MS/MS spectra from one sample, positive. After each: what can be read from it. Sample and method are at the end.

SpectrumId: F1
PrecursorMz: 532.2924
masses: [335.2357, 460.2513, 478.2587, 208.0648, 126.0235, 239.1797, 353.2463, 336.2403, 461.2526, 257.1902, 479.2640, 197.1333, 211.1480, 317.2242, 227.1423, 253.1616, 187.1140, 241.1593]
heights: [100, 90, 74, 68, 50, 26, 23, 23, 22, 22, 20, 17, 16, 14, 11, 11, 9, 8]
annotation: [null, "C23H40O7S+•", null, "C7H14NO4S+", "C2H8NO3S+", "C18H23+", null, null, null, "C18H25O+", null, "C15H17+", "C16H19+", null, null, "C18H21O+", "C13H15O+", "C17H21O+"]
Call: Ion C26H46NO8S+, likely [M+H]+ of C26H45NO8S; structure open. RT = 199 s.
Possible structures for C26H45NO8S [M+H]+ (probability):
- CC(CCC(=O)NCCS(=O)(=O)O)C1CCC2(O)C3C(O)CC4CC(O)CC(O)C4(C)C3CCC12C (4%)
- CC(CCC(=O)NCCS(=O)(=O)O)C1CCC2C3C(O)C(O)C4CC(O)CCC4(C)C3CC(O)C12C (in silico) (3%)
- CC(CCC(=O)NCCS(=O)(=O)O)C1CCC2C3C(O)CC4CC(O)CC(O)C4(C)C3CC(O)C12C (in silico) (3%)
- other (90%)

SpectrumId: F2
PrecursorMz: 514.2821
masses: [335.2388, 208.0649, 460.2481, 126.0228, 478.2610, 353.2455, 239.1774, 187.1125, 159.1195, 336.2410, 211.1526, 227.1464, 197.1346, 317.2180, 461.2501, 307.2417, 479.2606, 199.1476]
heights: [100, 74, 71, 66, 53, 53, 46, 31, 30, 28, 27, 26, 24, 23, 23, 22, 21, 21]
annotation: ["C24H31O+", "C7H14NO4S+", null, "C2H8NO3S+", null, null, null, "C13H15O+", null, null, "C13H23S+", "C13H23OS+", "C15H17+", "C17H33O3S+", null, null, null, null]
Call: Ion C26H44NO7S+, likely [M+H]+ of C26H43NO7S; structure open. RT = 202 s.
Possible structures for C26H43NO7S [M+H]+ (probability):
- 7-oxo-taurodeoxycholate, CC(CCC(=O)NCCS(=O)(=O)O)C1CCC2C3C(=O)CC4CC(O)CCC4(C)C3CC(O)C12C (7%)
- CC(CCC(=O)NCCS(=O)(=O)O)C1CCC2C3C(=O)C(O)C4CC(O)CCC4(C)C3CCC12C (in silico) (5%)
- other (88%)

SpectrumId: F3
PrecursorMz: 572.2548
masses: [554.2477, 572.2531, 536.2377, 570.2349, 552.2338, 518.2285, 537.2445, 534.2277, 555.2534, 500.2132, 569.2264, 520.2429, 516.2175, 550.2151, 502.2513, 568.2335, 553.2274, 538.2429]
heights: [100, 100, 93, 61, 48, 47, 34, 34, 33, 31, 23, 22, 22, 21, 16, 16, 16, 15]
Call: Mass differences fit H2O to 554.2477, 2 H2O to 536.2377, 3 H2O to 518.2285. RT = 206 s

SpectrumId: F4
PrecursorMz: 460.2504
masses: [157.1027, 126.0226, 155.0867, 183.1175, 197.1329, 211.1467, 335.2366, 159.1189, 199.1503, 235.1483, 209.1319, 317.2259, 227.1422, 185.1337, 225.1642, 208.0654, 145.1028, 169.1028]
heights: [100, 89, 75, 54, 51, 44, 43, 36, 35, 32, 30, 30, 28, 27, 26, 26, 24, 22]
annotation: ["C12H13+", "C2H8NO3S+", "C12H11+", "C14H15+", "C15H17+", null, null, "C12H15+", "C15H19+", "C18H19+", null, null, null, "C14H17+", "C17H21+", "C7H14NO4S+", "C11H13+", "C13H13+"]
Call: Tentative composition C26H38NO4S+. This scan alone may not settle the call. RT = 212 s

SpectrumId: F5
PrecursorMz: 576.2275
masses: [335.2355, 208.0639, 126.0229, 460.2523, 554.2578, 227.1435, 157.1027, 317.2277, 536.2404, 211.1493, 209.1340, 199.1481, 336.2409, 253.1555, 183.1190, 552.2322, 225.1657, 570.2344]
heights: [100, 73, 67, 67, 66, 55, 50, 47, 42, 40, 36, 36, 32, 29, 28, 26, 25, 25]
annotation: [null, "C7H14NO4S+", "C2H8NO3S+", "C23H40O7S+•", null, "C16H19O+", "C12H13+", "C24H29+", null, "C16H19+", "C16H17+", "C15H19+", null, null, "C14H15+", null, "C17H21+", null]
Call: Tentative composition C26H42NO9S2+. RT = 214 s.
Possible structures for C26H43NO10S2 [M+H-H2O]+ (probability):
- CC(CCC(=O)NCCS(=O)(=O)O)C1C=CC2C3C(O)CC4CC(OS(=O)(=O)O)CCC4(C)C3CC(O)C12C (in silico) (17%)
- other (83%)

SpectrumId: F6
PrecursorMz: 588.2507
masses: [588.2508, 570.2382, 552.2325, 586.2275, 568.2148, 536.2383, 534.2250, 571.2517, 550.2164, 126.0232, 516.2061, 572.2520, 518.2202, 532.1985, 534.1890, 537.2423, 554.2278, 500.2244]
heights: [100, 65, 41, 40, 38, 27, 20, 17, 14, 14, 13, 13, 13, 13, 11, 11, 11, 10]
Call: Mass differences fit 2 H2O to 552.2325, 3 H2O to 534.2250. RT = 217 s

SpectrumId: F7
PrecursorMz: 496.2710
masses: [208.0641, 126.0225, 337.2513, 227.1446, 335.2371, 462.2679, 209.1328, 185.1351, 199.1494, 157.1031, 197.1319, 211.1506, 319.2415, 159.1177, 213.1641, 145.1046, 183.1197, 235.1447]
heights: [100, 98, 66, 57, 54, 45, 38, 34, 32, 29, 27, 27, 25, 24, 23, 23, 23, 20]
annotation: ["C7H14NO4S+", "C2H8NO3S+", null, "C16H19O+", "C24H31O+", null, "C16H17+", null, "C15H19+", "C12H13+", null, "C16H19+", null, "C12H15+", "C16H21+", "C8H17S+", null, null]
Call: Ion C26H42NO6S+, likely [M+H-H2O]+ of C26H43NO7S; structure open. Class: Steroids and steroid derivatives. RT = 221 s.
Possible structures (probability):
- CC(CCC(=O)NCCS(=O)(=O)O)C1CCC2C3=CCC4CC(O)CCC4(C)C3=CC(O)C21C as [M+H]+ (in silico) (10%)
- CC(CCC(=O)NCCS(=O)(=O)O)C1CCC2C3C(O)CC4CC(=O)CCC4(C)C3CC(O)C12C as [M+H-H2O]+ (9%)
- other (81%)

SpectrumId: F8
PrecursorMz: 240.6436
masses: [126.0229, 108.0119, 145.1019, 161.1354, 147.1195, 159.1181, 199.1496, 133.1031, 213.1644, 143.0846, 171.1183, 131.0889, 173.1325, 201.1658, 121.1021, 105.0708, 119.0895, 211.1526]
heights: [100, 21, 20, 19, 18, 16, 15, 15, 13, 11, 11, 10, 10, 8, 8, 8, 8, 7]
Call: Unknown. RT = 230 s

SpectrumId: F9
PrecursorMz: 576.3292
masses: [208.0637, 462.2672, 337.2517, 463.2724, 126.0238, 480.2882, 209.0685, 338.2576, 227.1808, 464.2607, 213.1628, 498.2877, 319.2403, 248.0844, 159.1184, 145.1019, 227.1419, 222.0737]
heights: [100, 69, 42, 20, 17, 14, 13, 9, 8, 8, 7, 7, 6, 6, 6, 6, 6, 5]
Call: Ranked ion formulas (unconfirmed): C26H52NNaO9P+, score 0.13. By mass alone: 159.1184 C12H15+, 145.1019 C11H13+. RT = 257 s

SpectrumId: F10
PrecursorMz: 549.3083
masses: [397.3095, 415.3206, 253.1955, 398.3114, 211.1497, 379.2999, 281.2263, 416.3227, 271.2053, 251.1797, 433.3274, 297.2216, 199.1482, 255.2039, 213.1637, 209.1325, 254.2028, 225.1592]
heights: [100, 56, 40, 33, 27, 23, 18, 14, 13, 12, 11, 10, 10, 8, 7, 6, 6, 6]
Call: Ion C27H49O9S+, likely [M+H]+ of C27H48O9S; structure open. RT = 261 s

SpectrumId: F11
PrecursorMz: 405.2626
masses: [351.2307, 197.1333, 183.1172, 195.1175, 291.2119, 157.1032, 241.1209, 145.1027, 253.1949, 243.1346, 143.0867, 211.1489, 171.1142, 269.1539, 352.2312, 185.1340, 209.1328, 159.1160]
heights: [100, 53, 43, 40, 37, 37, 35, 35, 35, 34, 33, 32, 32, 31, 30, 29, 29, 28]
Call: Ion C24H37O5+, likely [M+H]+ of C24H36O5; structure open. RT = 264 s

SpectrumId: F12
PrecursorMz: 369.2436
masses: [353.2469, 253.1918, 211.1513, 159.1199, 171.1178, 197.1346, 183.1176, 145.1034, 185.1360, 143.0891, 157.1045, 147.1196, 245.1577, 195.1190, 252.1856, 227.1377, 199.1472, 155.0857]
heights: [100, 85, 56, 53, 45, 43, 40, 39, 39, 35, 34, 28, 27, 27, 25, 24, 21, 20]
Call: Tentative composition C24H33O3+. Much of the strong signal is not assigned to this ion. RT = 266 s

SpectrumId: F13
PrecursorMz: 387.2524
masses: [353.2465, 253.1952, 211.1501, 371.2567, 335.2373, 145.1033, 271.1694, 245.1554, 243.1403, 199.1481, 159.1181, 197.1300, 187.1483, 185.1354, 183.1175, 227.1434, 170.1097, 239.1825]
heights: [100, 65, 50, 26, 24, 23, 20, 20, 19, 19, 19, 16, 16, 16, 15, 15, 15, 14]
annotation: [null, "C19H25+", "C16H19+", null, null, null, "C18H23O2+", "C16H21O2+", "C16H19O2+", "C15H19+", "C12H15+", null, "C14H19+", null, "C14H15+", "C16H19O+", "C13H14+•", "C18H23+"]
Call: Tentative composition C24H35O4+. Class: Steroids and steroid derivatives. RT = 266 s

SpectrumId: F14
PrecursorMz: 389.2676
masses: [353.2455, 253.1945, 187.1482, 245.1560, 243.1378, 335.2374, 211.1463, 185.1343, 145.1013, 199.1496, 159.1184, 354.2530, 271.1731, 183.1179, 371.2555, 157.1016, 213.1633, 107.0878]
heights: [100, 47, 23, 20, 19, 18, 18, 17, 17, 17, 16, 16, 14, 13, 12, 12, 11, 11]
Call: Composition C24H37O4+; not identified further. This scan alone may not settle the call. RT = 268 s

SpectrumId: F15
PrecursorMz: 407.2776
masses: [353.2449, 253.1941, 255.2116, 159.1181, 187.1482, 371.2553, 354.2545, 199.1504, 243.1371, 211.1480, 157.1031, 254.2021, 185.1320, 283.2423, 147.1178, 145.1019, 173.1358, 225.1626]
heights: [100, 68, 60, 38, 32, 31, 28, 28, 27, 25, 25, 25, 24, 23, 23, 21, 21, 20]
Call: Composition C24H39O5+; not identified further. This scan alone may not settle the call. RT = 270 s

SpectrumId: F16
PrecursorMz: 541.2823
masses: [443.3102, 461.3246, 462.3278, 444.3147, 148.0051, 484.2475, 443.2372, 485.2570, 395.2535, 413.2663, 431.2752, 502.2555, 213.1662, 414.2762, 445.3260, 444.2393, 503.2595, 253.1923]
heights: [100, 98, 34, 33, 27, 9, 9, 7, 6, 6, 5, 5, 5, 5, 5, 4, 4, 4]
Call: Tentative composition C26H46NaO8S+. This scan alone may not settle the call. RT = 273 s

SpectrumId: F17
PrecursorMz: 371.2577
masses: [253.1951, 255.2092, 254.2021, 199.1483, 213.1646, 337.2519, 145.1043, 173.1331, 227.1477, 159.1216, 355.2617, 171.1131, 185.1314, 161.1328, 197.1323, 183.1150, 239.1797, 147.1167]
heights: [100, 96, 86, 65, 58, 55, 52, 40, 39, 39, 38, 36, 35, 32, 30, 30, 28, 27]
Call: Composition C24H35O3+; not identified further. This scan alone may not settle the call. RT = 275 s

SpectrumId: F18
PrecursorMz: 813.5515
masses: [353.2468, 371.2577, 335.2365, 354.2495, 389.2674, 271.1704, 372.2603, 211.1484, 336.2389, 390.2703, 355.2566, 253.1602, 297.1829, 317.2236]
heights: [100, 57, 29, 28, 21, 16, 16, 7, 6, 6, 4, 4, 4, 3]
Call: Composition C48H77O10+; not identified further. This scan alone may not settle the call. RT = 279 s

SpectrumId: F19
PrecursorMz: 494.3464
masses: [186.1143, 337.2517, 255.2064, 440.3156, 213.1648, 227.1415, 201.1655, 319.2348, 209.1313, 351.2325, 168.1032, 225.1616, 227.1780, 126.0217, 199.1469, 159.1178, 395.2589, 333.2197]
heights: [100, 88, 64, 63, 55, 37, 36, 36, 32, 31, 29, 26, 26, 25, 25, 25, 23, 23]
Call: Ion C28H48NO6+, likely [M+H]+ of C28H47NO6; structure open. RT = 283 s

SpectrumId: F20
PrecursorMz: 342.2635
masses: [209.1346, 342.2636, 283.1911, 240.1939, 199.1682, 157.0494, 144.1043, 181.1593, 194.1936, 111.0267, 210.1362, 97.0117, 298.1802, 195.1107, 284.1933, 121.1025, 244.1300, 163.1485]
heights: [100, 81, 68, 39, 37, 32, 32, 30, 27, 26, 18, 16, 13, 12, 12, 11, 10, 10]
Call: Tentative composition C19H36NO4+. RT = 284 s

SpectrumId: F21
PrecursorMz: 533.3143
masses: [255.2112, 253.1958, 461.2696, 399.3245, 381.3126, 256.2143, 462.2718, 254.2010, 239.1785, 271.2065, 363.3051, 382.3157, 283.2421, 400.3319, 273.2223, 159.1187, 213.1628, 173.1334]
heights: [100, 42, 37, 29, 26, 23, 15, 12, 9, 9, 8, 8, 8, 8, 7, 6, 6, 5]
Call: Composition C27H49O8S+; not identified further. This scan alone may not settle the call. RT = 286 s

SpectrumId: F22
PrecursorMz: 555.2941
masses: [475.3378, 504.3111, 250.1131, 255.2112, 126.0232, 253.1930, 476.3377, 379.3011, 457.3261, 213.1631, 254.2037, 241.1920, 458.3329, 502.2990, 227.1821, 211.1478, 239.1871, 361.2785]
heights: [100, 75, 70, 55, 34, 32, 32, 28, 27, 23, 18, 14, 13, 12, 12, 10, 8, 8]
annotation: [null, null, null, null, null, null, null, null, null, null, null, null, null, null, "C17H23+", null, null, null]
Call: Ion C27H48NaO8S+, likely [M+Na]+ of C27H48O8S; structure open. Class: Steroids and steroid derivatives. RT = 288 s

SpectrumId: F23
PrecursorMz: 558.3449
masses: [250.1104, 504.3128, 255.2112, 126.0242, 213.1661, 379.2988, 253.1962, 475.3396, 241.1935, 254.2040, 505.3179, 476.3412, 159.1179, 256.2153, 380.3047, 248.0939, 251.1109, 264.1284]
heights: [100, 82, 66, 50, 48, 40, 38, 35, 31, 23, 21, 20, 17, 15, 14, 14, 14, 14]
annotation: ["C13H16NO4+", null, "C19H27+", null, "C16H21+", null, "C19H25+", null, null, "C19H26+•", null, null, "C12H15+", null, null, "C13H14NO4+", null, "C11H22NO4S+"]
Call: [M+H]+ of C29H51NO7S; a weak lead is CC(CCCC(C)C1CCC2C3C(O)CC4CC(O)CCC4(C)C3CC(O)C12C)C(=O)NCCS(=O)(=O)O or something close to it. RT = 289 s.
Possible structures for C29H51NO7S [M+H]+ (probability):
- CC(CCCC(C)C1CCC2C3C(O)CC4CC(O)CCC4(C)C3CC(O)C12C)C(=O)NCCS(=O)(=O)O (27%)
- CC(CCCC(C)C1C(O)CC2C3C(O)CC4CC(O)CCC4(C)C3CCC21C)C(=O)NCCS(=O)(=O)O (in silico) (6%)
- CC(CCCC(C)C1CCC2C3C(O)CC4CC(O)CC(O)C4(C)C3CCC12C)C(=O)NCCS(=O)(=O)O (5%)
- other (62%)

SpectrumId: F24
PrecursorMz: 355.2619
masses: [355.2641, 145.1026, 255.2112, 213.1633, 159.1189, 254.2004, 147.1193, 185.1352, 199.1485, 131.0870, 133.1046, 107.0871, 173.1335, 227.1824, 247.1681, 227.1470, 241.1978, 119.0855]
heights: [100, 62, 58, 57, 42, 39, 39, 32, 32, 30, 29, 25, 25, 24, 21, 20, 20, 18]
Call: Ion C24H35O2+, likely [M+H-2H2O]+ of C24H38O4; structure open. RT = 292 s

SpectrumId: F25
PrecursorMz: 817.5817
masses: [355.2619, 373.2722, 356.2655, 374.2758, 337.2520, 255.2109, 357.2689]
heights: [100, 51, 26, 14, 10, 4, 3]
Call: Composition C48H81O10+; not identified further. This scan alone may not settle the call. RT = 294 s

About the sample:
Source given for the study: animalia
Acquired on: maXis
Preparation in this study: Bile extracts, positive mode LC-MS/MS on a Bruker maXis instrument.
Method: positive mode LC-MS/MS, maXis
Material: bile
Study: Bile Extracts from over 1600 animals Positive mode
